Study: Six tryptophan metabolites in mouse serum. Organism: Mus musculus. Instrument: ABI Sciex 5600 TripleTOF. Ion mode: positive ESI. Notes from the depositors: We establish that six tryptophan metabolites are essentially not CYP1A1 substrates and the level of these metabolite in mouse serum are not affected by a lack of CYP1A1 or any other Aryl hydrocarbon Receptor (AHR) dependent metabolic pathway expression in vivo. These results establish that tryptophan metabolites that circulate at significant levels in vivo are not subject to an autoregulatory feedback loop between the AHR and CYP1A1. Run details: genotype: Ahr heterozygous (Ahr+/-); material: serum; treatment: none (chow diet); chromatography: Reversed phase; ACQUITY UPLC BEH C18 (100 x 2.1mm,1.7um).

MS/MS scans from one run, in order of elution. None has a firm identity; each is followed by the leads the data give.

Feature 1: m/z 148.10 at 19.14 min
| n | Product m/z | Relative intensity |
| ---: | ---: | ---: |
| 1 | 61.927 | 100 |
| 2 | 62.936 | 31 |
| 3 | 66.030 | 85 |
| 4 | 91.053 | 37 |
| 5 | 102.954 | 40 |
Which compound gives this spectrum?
Likely inorganic or metal-containing ion. A better scan would help confirm this.

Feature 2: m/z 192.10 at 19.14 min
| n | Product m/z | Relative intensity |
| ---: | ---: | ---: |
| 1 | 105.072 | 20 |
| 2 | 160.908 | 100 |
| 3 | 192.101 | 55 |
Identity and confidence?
Likely inorganic or metal-containing ion. A better scan would help confirm this.

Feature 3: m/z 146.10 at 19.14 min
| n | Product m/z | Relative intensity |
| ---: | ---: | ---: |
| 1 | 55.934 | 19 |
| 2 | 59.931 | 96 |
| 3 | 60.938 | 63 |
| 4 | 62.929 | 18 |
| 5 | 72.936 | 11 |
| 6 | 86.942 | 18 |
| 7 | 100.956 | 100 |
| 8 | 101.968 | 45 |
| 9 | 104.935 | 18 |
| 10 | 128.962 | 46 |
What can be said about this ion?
Likely inorganic or metal-containing ion.

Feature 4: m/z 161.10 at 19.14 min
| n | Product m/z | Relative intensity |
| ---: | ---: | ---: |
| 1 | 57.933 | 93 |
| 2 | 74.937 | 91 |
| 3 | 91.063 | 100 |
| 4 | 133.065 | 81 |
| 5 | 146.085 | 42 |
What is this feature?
Likely inorganic or metal-containing ion. A better scan would help confirm this.

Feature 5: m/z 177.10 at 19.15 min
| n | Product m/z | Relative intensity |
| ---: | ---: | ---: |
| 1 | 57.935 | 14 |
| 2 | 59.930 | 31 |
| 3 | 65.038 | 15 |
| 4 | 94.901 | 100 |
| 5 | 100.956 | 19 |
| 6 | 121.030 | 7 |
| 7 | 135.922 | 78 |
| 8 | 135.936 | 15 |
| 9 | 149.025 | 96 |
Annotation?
Likely inorganic or metal-containing ion. A better scan would help confirm this.

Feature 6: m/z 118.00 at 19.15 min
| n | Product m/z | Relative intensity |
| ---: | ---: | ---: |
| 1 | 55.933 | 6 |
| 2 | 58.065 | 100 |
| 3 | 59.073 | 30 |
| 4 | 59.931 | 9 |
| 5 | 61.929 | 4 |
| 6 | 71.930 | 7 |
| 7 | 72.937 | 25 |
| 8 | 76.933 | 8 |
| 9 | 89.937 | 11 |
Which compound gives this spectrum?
Likely inorganic or metal-containing ion. A better scan would help confirm this.

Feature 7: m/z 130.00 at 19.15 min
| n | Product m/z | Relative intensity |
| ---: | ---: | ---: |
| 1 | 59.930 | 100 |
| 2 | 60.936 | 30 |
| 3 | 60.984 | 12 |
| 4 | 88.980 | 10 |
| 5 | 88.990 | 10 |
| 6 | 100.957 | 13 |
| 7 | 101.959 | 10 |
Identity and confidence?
Likely inorganic or metal-containing ion.

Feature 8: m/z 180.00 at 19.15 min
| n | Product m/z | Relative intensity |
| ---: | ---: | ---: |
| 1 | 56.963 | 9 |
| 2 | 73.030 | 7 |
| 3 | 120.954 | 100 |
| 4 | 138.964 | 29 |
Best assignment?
Likely inorganic or metal-containing ion. A better scan would help confirm this.

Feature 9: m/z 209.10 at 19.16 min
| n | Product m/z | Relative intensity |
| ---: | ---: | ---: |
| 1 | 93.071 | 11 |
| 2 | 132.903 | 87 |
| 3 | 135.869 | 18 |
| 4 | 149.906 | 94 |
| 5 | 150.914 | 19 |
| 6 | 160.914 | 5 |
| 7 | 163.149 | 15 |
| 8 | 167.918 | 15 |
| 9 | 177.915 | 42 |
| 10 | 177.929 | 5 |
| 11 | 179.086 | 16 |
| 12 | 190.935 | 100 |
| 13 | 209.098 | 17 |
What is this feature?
Likely inorganic or metal-containing ion.

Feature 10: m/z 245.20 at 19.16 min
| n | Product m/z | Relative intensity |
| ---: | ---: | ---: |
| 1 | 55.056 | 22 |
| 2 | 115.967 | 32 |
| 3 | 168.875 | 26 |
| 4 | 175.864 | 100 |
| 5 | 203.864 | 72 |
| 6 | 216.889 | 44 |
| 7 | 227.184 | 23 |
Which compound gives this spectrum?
Likely inorganic or metal-containing ion.

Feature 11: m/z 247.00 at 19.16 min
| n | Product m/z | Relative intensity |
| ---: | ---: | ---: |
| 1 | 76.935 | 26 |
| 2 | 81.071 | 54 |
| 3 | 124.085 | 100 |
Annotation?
Likely inorganic or metal-containing ion. A better scan would help confirm this.

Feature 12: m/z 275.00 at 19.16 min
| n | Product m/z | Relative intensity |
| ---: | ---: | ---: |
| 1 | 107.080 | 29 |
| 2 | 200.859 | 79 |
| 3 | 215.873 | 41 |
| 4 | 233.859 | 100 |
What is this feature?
Likely inorganic or metal-containing ion.

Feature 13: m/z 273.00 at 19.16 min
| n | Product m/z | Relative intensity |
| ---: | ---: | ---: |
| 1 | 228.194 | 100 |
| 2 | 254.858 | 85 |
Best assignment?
Likely inorganic or metal-containing ion. A better scan would help confirm this.

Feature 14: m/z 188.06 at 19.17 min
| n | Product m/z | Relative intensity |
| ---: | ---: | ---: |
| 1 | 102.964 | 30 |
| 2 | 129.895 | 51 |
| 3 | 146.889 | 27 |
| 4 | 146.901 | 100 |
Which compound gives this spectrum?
Likely inorganic or metal-containing ion. A better scan would help confirm this.

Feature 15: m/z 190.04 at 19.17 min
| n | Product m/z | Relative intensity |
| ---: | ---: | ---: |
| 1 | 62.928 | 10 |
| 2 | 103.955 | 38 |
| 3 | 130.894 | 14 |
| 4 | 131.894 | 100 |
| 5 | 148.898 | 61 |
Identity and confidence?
Likely inorganic or metal-containing ion. A better scan would help confirm this.
